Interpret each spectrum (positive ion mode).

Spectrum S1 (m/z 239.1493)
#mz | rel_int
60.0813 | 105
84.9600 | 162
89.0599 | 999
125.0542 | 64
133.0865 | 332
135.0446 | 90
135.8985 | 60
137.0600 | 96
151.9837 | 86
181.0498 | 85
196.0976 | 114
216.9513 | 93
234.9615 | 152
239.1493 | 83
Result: [M+H]+ of C10H22O6, probably pentaethylene glycol, OCCOCCOCCOCCOCCO. It comes off at 1.0 min.
Peak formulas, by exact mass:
  89.0599: C4H9O2+ (*CCOCCO)
  133.0865: C6H13O3+ (*CCOCCOCCO)
  137.0600: C8H9O2+
  239.1493: C10H23O6+ (precursor)
Possible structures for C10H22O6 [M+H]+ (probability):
  pentaethylene glycol, OCCOCCOCCOCCOCCO 0.83
  none of these 0.17

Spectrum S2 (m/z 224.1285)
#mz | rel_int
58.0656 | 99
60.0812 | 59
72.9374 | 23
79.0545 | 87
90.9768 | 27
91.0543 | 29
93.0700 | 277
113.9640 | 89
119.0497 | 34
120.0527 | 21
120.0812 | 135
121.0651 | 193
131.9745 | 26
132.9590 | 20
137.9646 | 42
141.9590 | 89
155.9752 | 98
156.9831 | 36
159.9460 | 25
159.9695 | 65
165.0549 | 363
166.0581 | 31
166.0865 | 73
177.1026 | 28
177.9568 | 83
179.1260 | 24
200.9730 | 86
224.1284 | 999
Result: Best ion formula, uncertain: C12H18NO3+. It comes off at 1.0 min.
Peak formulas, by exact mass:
  58.0656: C3H8N+
  60.0812: C3H10N+
  79.0545: C6H7+
  91.0543: C7H7+
  93.0700: C7H9+
  119.0497: C8H7O+
  120.0812: C8H10N+
  121.0651: C8H9O+
  165.0549: C9H9O3+ (C3H9N lost)
  166.0865: C9H12NO2+ (C3H6O lost)
  224.1284: C12H18NO3+ (precursor)

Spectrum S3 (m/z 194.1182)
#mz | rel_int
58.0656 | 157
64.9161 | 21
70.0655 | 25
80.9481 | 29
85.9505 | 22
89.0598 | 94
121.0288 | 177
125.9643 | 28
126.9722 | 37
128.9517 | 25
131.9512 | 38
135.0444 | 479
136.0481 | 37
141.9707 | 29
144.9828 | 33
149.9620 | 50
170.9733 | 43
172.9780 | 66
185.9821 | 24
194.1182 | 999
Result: Best ion formula, uncertain: C11H16NO2+. It comes off at 1.0 min.
Peak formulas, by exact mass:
  58.0656: C3H8N+
  70.0655: C4H8N+
  121.0288: C7H5O2+ (C4H11N lost)
  135.0444: C8H7O2+ (C3H9N lost)
  194.1182: C11H16NO2+ (precursor)
Possible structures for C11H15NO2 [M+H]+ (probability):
  3-(dimethylamino)-1-(4-hydroxyphenyl)propan-1-one, CN(C)CCC(=O)c1ccc(O)cc1 0.07
  3,4-Methylenedioxy-N-methylamphetamine (MDMA), CNC(C)Cc1ccc2c(c1)OCO2 0.05
  none of these 0.88

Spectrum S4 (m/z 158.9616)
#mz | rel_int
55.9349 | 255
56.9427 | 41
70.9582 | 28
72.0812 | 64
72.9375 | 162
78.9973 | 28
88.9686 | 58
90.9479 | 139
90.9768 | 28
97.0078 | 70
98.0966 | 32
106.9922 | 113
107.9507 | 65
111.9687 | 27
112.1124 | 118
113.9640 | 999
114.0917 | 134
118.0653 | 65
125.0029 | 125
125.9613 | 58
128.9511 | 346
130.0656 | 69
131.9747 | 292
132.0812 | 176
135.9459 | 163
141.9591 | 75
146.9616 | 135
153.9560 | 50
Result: Reads as inorganic or metal-containing ion. It comes off at 1.1 min.

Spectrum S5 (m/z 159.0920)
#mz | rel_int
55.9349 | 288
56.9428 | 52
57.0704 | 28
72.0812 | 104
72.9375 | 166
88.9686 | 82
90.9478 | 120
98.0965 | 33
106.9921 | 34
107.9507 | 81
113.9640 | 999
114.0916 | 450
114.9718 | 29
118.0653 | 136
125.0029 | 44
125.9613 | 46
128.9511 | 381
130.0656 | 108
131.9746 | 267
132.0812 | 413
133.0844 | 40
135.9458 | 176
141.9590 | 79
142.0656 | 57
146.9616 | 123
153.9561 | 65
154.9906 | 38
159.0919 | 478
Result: Best ion formula, uncertain: C10H11N2+. Much of the strong signal is not assigned to this ion. It comes off at 1.1 min.

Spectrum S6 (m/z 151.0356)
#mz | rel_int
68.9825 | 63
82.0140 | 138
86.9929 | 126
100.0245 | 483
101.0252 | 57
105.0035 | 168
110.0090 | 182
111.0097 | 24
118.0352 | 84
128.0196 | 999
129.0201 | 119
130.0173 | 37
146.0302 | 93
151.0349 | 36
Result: Likely magnesium adduct ion: MgC5H7N2O2+. It comes off at 1.3 min.

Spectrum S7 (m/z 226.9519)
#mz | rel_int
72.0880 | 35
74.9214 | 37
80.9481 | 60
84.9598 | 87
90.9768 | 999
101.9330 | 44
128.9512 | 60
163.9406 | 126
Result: Reads as inorganic or metal-containing ion. It comes off at 1.3 min.

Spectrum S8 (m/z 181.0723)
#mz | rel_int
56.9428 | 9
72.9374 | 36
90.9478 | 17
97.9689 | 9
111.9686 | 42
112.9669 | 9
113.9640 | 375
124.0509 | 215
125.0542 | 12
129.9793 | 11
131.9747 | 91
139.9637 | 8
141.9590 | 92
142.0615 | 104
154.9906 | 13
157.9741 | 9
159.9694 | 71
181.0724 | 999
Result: The ion is C7H9N4O2+. It comes off at 1.1 min.

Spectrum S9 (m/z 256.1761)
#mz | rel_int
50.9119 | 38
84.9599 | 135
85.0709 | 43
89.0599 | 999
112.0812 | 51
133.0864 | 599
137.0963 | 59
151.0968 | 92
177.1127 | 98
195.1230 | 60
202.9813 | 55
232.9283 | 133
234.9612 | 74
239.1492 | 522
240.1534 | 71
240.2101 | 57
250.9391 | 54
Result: [M+NH4]+ of C10H22O6, probably pentaethylene glycol, OCCOCCOCCOCCOCCO. It comes off at 1.0 min.
Peak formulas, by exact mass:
  89.0599: C4H9O2+ (*CCOCCO)
  133.0864: C6H13O3+ (*CCOCCOCCO)
  137.0963: C9H13O+
  151.0968: C6H15O4+ (*OCCOCCOCCO)
  177.1127: C8H17O4+ (*CCOCCOCCOCCO)
  195.1230: C8H19O5+ (*OCCOCCOCCOCCO)
  239.1492: C10H23O6+ (NH3 lost)
Possible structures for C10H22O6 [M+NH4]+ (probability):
  pentaethylene glycol, OCCOCCOCCOCCOCCO 0.88
  none of these 0.12

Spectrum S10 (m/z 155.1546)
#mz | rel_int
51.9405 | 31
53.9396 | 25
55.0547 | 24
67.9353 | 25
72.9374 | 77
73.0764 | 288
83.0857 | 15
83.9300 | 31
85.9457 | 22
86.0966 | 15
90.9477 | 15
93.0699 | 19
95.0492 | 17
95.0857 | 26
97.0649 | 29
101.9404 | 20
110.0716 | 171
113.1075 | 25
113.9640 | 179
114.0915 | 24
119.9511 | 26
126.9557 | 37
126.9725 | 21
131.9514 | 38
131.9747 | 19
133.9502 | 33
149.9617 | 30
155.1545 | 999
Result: Best ion formula, uncertain: C9H19N2+. This spectrum alone may not be enough to confirm it. It comes off at 1.2 min.

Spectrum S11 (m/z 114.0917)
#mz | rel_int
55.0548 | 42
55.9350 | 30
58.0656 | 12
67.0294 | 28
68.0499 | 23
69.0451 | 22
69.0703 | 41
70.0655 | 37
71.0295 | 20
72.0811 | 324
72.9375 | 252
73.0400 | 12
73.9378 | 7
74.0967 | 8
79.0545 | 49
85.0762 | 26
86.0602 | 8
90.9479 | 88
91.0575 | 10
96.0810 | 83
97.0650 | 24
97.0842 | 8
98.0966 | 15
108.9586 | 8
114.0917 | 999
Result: Likely formula C6H11NO ([M+H]+, ion C6H12NO+). It comes off at 1.3 min.
Peak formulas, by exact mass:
  55.0548: C4H7+ (C2H5NO lost)
  68.0499: C4H6N+ (C2H6O lost)
  69.0703: C5H9+ (CH3NO lost)
  70.0655: C4H8N+ (C2H4O lost)
  72.0811: C4H10N+ (C2H2O lost)
  79.0545: C6H7+ (H2O + NH3 lost)
  96.0810: C6H10N+ (H2O lost)
  97.0650: C6H9O+ (NH3 lost)
  114.0917: C6H12NO+ (precursor)
Possible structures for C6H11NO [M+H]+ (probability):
  3-iminohexan-2-one, CCCC(=N)C(C)=O 0.08
  2-Acetylpyrrolidine, CC(=O)C1CCCN1 0.05
  5-iminohexan-2-one, CC(=N)CCC(C)=O 0.03
  none of these 0.84

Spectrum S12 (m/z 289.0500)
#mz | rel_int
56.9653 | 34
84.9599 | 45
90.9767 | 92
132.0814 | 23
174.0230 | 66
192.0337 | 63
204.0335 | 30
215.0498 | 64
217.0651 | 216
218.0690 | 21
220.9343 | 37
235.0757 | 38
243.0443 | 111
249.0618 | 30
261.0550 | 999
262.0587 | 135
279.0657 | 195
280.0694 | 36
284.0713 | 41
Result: Tentative formulas, best first: C10H13N2O6S+ (51% of fragment height). Mass differences fit CO to 261.0550, CH2O2 to 243.0443. It comes off at 1.1 min.

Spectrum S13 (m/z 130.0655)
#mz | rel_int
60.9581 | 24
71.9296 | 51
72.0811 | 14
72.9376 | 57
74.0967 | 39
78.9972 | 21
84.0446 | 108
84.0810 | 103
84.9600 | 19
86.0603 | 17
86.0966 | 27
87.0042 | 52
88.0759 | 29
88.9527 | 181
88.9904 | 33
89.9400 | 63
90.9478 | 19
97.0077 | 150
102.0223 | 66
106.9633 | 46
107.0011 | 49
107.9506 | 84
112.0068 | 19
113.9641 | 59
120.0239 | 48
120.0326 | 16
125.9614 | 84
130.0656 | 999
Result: Best ion formula, uncertain: C9H8N+. Possibly formed in the source. It comes off at 1.1 min.

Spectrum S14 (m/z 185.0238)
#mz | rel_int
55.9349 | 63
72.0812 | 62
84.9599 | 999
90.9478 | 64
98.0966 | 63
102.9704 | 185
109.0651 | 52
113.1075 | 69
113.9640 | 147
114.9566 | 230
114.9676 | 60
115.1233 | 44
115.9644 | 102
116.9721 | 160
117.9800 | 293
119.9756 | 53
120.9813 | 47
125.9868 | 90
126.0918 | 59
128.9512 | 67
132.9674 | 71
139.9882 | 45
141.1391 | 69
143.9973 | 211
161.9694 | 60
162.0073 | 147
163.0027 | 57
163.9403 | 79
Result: Reads as inorganic or metal-containing ion. It comes off at 1.1 min.

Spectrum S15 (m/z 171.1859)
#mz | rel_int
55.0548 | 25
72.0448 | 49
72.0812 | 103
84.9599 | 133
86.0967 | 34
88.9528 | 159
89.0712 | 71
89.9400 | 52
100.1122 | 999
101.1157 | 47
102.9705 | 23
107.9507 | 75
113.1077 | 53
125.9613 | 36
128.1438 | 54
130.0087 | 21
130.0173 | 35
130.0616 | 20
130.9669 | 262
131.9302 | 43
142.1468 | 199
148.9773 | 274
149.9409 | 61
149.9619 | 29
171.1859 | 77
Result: Likely formula C10H22N2 ([M+H]+, ion C10H23N2+). It comes off at 1.1 min.
Peak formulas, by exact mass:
  72.0812: C4H10N+ (C6H13N lost)
  100.1122: C6H14N+ (C4H9N lost)
  113.1077: C6H13N2+ (C4H10 lost)
  128.1438: C8H18N+ (C2H5N lost)
  171.1859: C10H23N2+ (precursor)
Possible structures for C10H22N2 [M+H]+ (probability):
  N,N,N',N'-tetraethylethene-1,2-diamine, CCN(C=CN(CC)CC)CC 0.17
  none of these 0.83

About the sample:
Species: Homo sapiens
Acquired on: Q Exactive
Material: serum
Study: U19 T1000 Serum Untargeted Metabolomics
